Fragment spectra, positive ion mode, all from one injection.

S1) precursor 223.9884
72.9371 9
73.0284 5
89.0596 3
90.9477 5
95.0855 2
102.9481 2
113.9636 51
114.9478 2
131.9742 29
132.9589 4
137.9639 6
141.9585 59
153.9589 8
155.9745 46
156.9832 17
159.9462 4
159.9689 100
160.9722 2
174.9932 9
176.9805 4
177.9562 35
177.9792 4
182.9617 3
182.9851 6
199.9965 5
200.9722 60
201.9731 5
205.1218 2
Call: Likely inorganic or metal-containing ion. (p = 0.80). Retention 14 s.

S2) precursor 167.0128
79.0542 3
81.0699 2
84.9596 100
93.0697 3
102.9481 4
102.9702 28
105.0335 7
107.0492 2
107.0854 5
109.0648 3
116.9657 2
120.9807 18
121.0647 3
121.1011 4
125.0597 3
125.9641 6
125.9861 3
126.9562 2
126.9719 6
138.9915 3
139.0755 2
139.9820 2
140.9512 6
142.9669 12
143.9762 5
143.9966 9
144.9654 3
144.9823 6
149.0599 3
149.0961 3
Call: Likely inorganic or metal-containing ion. (p = 0.80). Retention 14 s.

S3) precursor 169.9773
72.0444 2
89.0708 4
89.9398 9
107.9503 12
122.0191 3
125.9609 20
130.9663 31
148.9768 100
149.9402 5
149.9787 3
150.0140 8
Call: Likely inorganic or metal-containing ion. (p = 0.80). Retention 14 s.

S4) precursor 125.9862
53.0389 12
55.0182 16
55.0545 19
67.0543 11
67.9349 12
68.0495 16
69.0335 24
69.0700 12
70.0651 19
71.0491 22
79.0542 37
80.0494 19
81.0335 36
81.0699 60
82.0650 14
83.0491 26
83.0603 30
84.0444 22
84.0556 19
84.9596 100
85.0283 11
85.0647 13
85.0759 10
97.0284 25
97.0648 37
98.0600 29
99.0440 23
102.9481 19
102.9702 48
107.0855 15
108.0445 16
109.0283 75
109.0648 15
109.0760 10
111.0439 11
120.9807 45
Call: No confident formula. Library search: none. Retention 14 s.

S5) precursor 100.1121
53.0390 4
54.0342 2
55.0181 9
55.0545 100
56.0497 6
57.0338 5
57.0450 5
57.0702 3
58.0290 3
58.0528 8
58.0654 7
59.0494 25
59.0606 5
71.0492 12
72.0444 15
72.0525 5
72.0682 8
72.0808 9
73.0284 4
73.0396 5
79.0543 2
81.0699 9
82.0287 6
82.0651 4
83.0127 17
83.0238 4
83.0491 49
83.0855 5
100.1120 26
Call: The ion is C6H14N+. Retention 15 s.

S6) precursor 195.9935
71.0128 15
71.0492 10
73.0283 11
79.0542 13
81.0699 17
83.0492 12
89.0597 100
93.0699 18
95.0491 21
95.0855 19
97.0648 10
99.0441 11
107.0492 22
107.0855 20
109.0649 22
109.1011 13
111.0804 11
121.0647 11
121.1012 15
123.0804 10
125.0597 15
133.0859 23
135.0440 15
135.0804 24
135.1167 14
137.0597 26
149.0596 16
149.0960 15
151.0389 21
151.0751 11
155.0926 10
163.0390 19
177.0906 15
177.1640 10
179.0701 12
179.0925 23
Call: Probably not a sample metabolite as such: iron adduct ion, FeC6H8N2O2+. A better scan would help confirm this. (p = 0.92). Retention 15 s.

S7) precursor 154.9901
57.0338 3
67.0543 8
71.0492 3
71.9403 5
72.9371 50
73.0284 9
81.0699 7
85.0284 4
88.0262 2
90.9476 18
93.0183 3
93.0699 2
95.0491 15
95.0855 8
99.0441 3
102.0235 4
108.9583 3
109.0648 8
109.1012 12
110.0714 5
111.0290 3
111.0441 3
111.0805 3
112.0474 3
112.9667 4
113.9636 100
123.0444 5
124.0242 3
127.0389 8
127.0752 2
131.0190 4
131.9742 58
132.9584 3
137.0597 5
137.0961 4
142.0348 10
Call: Likely inorganic or metal-containing ion. (p = 0.80). Retention 15 s.

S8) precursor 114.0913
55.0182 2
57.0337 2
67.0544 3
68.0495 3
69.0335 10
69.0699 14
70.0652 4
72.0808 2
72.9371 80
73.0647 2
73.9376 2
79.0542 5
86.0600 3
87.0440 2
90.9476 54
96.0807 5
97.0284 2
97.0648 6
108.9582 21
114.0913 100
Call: Best ion formula, uncertain: C6H12NO+. Some main peaks are unassigned, so the spectrum may be mixed. Retention 15 s.

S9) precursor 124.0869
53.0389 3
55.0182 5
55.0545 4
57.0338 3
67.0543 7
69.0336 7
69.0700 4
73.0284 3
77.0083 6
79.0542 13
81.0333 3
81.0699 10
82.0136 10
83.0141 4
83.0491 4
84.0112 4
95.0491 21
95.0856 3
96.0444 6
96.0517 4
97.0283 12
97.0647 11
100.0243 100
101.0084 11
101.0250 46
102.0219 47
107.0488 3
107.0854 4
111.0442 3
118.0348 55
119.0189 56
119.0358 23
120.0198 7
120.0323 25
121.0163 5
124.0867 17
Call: Best ion formula, uncertain: C6H10N3+. This spectrum alone may not be enough to confirm it. Some main peaks are unassigned, so the spectrum may be mixed. Retention 15 s.

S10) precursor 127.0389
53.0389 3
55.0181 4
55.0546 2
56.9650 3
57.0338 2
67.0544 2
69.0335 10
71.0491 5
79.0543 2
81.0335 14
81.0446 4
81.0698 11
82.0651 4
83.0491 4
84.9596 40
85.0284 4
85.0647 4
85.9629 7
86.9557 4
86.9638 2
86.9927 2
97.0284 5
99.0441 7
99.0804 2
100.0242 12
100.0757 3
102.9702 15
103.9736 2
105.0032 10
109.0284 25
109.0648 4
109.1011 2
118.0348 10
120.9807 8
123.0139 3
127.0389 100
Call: The ion is C6H7O3+. Retention 16 s.

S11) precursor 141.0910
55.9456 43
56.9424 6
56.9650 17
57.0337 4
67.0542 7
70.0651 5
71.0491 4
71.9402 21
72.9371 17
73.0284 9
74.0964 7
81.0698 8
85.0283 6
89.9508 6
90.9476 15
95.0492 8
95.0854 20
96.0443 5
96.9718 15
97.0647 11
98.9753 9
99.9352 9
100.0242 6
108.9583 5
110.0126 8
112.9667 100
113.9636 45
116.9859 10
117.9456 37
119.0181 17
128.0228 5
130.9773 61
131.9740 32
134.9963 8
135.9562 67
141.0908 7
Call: C8H13O2+; most likely C8H12O2 as [M+H]+. No structure assigned. Some main peaks are unassigned, so the spectrum may be mixed. Retention 16 s.

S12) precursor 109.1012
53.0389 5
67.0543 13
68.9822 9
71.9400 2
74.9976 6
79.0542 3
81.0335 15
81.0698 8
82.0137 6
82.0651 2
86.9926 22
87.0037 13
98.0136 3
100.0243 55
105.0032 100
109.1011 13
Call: The ion is C8H13+. A better scan would help confirm this. Some main peaks are unassigned, so the spectrum may be mixed. Retention 16 s.

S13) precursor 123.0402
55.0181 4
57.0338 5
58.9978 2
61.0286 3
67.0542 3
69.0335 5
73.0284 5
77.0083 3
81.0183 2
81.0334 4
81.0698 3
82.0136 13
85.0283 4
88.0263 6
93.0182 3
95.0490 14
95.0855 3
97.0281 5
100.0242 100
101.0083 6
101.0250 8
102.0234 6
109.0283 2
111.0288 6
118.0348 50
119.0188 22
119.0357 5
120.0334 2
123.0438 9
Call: Probably not a sample metabolite as such: magnesium adduct ion, MgC4H7N2O+. (p = 0.82). Retention 17 s.

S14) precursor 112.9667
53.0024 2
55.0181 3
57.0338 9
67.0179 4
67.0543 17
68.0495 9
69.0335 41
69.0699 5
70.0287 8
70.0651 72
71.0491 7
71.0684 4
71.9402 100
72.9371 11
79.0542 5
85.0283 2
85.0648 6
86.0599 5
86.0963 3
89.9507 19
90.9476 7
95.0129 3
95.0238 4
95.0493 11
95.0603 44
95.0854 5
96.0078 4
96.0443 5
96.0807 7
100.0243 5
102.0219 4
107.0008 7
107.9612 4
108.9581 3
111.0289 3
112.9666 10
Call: No confident formula. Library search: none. Retention 17 s.

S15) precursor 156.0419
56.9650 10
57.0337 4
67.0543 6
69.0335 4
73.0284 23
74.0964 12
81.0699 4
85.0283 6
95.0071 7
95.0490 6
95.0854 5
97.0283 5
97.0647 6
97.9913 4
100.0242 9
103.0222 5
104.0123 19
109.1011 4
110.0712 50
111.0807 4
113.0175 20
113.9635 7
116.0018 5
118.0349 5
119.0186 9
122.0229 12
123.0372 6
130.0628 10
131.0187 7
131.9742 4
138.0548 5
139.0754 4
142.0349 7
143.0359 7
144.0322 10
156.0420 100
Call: By mass alone: 97.0283 C5H5O2+, 95.0490 C6H7O+, 85.0283 C4H5O2+, 73.0284 C3H5O2+, 57.0337 C3H5O+. No confident formula. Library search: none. Retention 17 s.

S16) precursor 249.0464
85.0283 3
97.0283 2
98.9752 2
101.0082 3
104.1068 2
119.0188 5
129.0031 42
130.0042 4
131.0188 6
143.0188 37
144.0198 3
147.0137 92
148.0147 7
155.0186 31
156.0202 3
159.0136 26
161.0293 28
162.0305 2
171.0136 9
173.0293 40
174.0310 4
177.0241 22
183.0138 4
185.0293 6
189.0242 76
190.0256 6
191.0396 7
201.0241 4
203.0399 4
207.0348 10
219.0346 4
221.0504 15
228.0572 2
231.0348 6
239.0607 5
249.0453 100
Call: Neutral losses: CO to 221.0504, C2H2O to 207.0348, C2H4O2 to 189.0242. No confident formula. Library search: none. Retention 18 s.

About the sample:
Source given for the study: built environment
Instrument: Q Exactive
Preparation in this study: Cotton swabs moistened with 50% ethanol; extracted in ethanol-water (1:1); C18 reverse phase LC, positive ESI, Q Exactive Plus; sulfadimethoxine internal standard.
Sample: method: C18 positive ESI Q Exactive Plus; extract: 50% ethanol
Data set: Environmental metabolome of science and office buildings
